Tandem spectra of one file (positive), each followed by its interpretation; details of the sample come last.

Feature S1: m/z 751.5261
weak (≤ 15 %) | 149.9992; 167.0073 [C2H9NaO5P+]; 265.2520 [C18H33O+]; 470.2721; 604.5389; 605.5402; 627.5228
medium (15–50 %) | 469.2680; 603.5363; 626.5196
strong (> 50 %) | 148.9960 [C2H7NaO4P+]; 625.5173; 751.5242 [precursor]
Best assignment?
Likely formula C41H77O8P ([M+Na]+, ion C41H77NaO8P+). Confidence 0.97. Retention time: 662 s.
Candidates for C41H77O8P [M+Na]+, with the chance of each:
  CCCCCCCCC=CCCCCCCCC(=O)OCC(COP(=O)(O)OCC)OC(=O)CCCCCCCC=CCCCCCCCC 30%
  CCCCCCCCC=CCCCCCCCC(=O)OCC(COP(=O)(OC)OC)OC(=O)CCCCCCCC=CCCCCCCCC 7%
  something else 63%

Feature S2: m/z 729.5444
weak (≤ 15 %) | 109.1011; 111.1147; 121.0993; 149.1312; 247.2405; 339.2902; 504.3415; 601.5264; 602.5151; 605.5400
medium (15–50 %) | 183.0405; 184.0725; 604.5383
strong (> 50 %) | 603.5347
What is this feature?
Small ions: 149.1312 C11H17+, 109.1011 C8H13+. Retention time: 530 s.

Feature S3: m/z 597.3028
weak (≤ 15 %) | 95.0851 [C7H11+]; 109.0981; 155.0105 [C3H8O5P+]; 261.0349 [C6H14O9P+]; 339.2799
medium (15–50 %) | 338.2760
strong (> 50 %) | 337.2727 [C21H37O3+]
Best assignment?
A weak lead: LPI 18:2, C27H49O12P, [M+H]+. Confidence 0.65. Retention time: 394 s.

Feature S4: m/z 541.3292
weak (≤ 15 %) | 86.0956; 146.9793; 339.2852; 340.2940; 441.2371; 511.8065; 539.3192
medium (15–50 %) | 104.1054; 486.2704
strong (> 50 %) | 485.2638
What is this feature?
Losses from the precursor: C4H8 to 485.2638. Small ions: 104.1054 C5H14NO+, 86.0956 C5H12N+. Commonly read as 104.1054 (choline), though other structures fit. Retention time: 432 s.

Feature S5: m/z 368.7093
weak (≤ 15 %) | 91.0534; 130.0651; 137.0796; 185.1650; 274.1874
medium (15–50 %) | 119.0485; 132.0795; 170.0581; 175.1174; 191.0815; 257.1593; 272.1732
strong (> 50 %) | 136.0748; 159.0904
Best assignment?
Small ions: 159.0904 C10H11N2+, 132.0795 C9H10N+, 130.0651 C9H8N+, 91.0534 C7H7+. Commonly read as 159.0904 (tryptophan immonium), though other structures fit. Retention time: 233 s.

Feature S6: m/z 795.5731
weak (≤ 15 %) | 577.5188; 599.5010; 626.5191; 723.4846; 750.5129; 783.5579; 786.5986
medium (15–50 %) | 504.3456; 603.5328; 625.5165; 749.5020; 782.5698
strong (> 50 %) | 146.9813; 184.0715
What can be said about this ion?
Losses from the precursor: C2H7N to 750.5129. Retention time: 497 s.

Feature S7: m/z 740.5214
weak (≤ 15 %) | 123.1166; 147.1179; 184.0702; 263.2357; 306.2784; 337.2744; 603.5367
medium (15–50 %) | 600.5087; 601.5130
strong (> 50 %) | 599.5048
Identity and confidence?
Ion formula C41H75NO8P+; adduct and structure open. Retention time: 473 s.

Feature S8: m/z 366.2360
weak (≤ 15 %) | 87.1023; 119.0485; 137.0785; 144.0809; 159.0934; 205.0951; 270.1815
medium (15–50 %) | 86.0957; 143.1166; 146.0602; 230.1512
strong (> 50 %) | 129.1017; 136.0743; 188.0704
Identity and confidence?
Small ions: 144.0809 C10H10N+, 86.0957 C5H12N+. Commonly read as 86.0957 (leucine or isoleucine immonium), though other structures fit. Retention time: 200 s.

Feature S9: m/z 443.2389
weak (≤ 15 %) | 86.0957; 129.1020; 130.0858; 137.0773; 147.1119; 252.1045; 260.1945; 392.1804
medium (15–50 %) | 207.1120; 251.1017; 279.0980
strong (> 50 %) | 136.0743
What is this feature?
Small ions: 130.0858 C6H12NO2+, 129.1020 C6H13N2O+, 86.0957 C5H12N+. Retention time: 218 s.

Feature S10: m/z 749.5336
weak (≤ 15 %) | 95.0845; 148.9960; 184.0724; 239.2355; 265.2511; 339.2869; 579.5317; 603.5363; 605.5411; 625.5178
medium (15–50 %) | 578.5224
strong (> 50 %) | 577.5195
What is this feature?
Ion formula C40H78O10P+; adduct and structure open. Retention time: 541 s.

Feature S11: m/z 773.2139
weak (≤ 15 %) | 466.1076
medium (15–50 %) | 304.0566 [C15H12O7+•]; 465.1031
strong (> 50 %) | 303.0493 [C15H11O7+]
Identity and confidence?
Tentatively CC1OC(OCC2OC(Oc3cc(O)c4c(=O)c(OC5OC(CO)C(O)C(O)C5O)c(-c5ccc(O)c(O)c5)oc4c3)C(O)C(O)C2O)C(O)C(O)C1O or a related isomer (C33H40O21, [M+H]+). Class: Flavonoids. Confidence 0.53. Retention time: 189 s.

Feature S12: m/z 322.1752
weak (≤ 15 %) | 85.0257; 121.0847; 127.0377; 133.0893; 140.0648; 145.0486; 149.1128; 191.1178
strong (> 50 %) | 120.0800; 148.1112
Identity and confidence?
Candidate ion formulas, none certain: C16H24N3O4+ (score 0.24, explains 83%). Small ions: 148.1112 C10H14N+, 120.0800 C8H10N+. Commonly read as 120.0800 (phenylalanine immonium), though other structures fit. Retention time: 40 s.

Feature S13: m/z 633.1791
weak (≤ 15 %) | 153.0162 [C7H5O4+]; 303.0837; 305.0875; 325.0702; 331.1004 [C14H19O9+]; 332.1025; 377.0524; 395.0594 [C17H15O11+]; 476.1184; 483.1108; 487.1165 [C22H24NaO11+]
strong (> 50 %) | 633.1789 [precursor]
What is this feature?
Likely Neohesperidin, COc1ccc(C2CC(=O)c3c(O)cc(OC4OC(CO)C(O)C(O)C4OC4OC(C)C(O)C(O)C4O)cc3O2)cc1O or a close isomer (C28H34O15, [M+Na]+). Class: Flavonoids. Confidence 0.85. Retention time: 244 s.
Candidates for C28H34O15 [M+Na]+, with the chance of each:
  Neohesperidin, COc1ccc(C2CC(=O)c3c(O)cc(OC4OC(CO)C(O)C(O)C4OC4OC(C)C(O)C(O)C4O)cc3O2)cc1O 9%
  Hesperidin, COc1ccc(C2CC(=O)c3c(O)cc(OC4OC(COC5OC(C)C(O)C(O)C5O)C(O)C(O)C4O)cc3O2)cc1O 6%
  COc1cc(C2CC(=O)c3c(O)cc(OC4OC(CO)C(O)C(O)C4OC4OC(C)C(O)C(O)C4O)cc3O2)ccc1O 6%
  COc1ccc(C=CC(=O)c2c(O)cc(OC3OC(CO)C(O)C(O)C3OC3OC(C)C(O)C(O)C3O)cc2O)cc1O 6%
  Clematin, COc1cc(C2CC(=O)c3c(O)cc(OC4OC(COC5OC(C)C(O)C(O)C5O)C(O)C(O)C4O)cc3O2)ccc1O 4%
  something else 69%

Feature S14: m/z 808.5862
weak (≤ 15 %) | 86.0954 [C5H12N+]; 184.0740 [C12H10NO+]; 504.3456; 605.5471; 627.5247; 751.5132
medium (15–50 %) | 603.5350; 604.5361; 626.5198; 750.5137
strong (> 50 %) | 146.9806 [C2H5NaO4P+]; 625.5189 [C41H69O4+]; 749.5131; 808.5808 [precursor]
What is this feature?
Likely formula C44H84NO8P ([M+Na]+, ion C44H84NNaO8P+). Class: Glycerophospholipids. Confidence 0.71. Retention time: 632 s.

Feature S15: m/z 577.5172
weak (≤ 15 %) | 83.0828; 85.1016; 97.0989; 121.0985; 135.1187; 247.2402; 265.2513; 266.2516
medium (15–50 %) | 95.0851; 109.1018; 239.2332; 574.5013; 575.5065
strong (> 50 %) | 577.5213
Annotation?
Small ions: 95.0851 C7H11+, 85.1016 C6H13+. Retention time: 608 s.

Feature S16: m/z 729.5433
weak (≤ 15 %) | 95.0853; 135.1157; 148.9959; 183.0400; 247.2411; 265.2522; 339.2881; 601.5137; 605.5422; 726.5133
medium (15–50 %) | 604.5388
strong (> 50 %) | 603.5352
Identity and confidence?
Ion formula C41H78O8P+; adduct and structure open. Retention time: 602 s.

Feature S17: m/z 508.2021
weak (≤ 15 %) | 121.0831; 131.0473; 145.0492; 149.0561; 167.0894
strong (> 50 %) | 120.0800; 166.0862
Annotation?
Small ions: 166.0862 C9H12NO2+, 120.0800 C8H10N+. Commonly read as 120.0800 (phenylalanine immonium), though other structures fit. Retention time: 33 s.

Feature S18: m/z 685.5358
weak (≤ 15 %) | 381.2987 [C23H41O4+]; 403.2794; 569.3222; 603.5308; 604.5406 [C39H72O4+•]; 626.5245
strong (> 50 %) | 685.5381 [precursor]
What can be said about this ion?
Best ion formula, uncertain: C41H74NaO6+. Retention time: 663 s.

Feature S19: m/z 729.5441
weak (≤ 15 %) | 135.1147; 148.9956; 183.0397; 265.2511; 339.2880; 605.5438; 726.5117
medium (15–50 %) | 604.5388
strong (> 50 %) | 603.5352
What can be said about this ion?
Ion formula C41H78O8P+; adduct and structure open. Retention time: 634 s.

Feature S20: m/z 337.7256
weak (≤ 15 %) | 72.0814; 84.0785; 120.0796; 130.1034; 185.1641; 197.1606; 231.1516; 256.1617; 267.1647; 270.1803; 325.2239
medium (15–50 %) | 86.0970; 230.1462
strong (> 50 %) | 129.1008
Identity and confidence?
Small ions: 120.0796 C8H10N+, 86.0970 C5H12N+. Commonly read as 86.0970 (leucine or isoleucine immonium), though other structures fit. Retention time: 182 s.

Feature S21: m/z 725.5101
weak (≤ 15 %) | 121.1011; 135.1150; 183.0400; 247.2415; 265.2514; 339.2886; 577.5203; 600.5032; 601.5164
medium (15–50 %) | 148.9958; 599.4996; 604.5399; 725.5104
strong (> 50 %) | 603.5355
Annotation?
Best ion formula, uncertain: C41H74O8P+. This ion alone may not settle the call. Retention time: 621 s.

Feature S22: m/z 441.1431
weak (≤ 15 %) | 122.0612; 124.0389 [C6H6NO2+]; 145.0508 [C7H5N4+]; 213.1121; 279.0908; 321.0999
medium (15–50 %) | 108.0438 [C6H6NO+]; 124.0861 [C6H10N3+ from *Nc1nc(C)cc(C)n1]; 156.0096 [C6H6NO2S+]; 186.0297; 286.0911 [C12H16NO7+]; 318.0650 [C15H14N2O4S+•]
strong (> 50 %) | 204.0422; 441.1444 [precursor]
Identity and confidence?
[M+H]+ of C18H24N4O7S, probably Cc1cc(C)nc(NS(=O)(=O)c2ccc(NC3OC(CO)C(O)C(O)C3O)cc2)n1. Class: Benzene and substituted derivatives. Confidence 0.75. Retention time: 69 s.
Candidates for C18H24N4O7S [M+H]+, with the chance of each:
  Cc1cc(C)nc(NS(=O)(=O)c2ccc(NC3OC(CO)C(O)C(O)C3O)cc2)n1 75%
  something else 25%

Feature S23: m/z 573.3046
weak (≤ 15 %) | 173.0193 [C3H10O6P+]
medium (15–50 %) | 155.0090 [C3H8O5P+]; 314.2755
strong (> 50 %) | 313.2728 [C19H37O3+]
Best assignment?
Likely the lipid LPI 16:0 (C25H49O12P, [M+H]+). Confidence 0.90. Retention time: 404 s.

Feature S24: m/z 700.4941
weak (≤ 15 %) | 95.0856 [C7H11+]; 109.0986; 183.0442; 239.2369 [C16H31O+]; 265.2515 [C18H33O+]; 313.2734 [C19H37O3+]; 339.2862 [C21H39O3+]; 560.4807; 575.5057; 603.5378; 604.5385
medium (15–50 %) | 559.4714 [C36H63O4+]; 578.5256
strong (> 50 %) | 577.5190 [C37H69O4+]
What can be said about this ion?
Best ion formula, uncertain: C38H71NO8P+. A better scan would help confirm this. Confidence 0.63. Retention time: 628 s.

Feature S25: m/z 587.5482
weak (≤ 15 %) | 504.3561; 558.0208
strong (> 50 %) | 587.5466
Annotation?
Ion formula C36H72N2NaO2+; adduct and structure open. This ion alone may not settle the call. Retention time: 549 s.

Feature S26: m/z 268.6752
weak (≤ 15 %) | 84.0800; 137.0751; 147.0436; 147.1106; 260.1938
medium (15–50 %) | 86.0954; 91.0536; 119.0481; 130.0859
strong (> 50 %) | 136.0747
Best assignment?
Unassigned. Retention time: 177 s.

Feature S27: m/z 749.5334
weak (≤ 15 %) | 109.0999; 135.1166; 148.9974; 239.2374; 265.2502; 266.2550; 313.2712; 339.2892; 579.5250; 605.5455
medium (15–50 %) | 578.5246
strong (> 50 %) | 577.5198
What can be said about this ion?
Best ion formula, uncertain: C40H78O10P+. A better scan would help confirm this. Retention time: 514 s.

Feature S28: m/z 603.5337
weak (≤ 15 %) | 81.0675; 83.0848 [C6H11+]; 95.0840 [C7H11+]; 97.1010 [C7H13+]; 109.0984; 163.1465 [C12H19+]; 165.1633 [C12H21+]; 247.2394 [C18H31+]; 557.5005; 601.5262
medium (15–50 %) | 121.1000 [C9H13+]; 135.1159 [C10H15+]; 265.2530
strong (> 50 %) | 603.5334
Best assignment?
Ion formula C39H71O4+; adduct and structure open. Class: Glycerolipids. Confidence 1.00. Retention time: 625 s.

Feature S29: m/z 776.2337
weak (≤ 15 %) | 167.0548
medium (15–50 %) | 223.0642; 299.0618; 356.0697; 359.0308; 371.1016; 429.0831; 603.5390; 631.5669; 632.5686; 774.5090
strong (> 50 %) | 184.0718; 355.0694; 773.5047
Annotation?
Reads as siloxane background ion. A better scan would help confirm this. Confidence 0.93. Retention time: 630 s.

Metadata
Source given for the study: food metagenome
MS platform: maXis
Method: C18 reverse phase UHPLC, maXis Impact HD, ESI positive, LC-MS/MS
Material: Extra fig jam from Puglia
Food source: plant
Extract: ethanol-water (19:1)
Title: GFOP - Food - Italy - Italy plate1
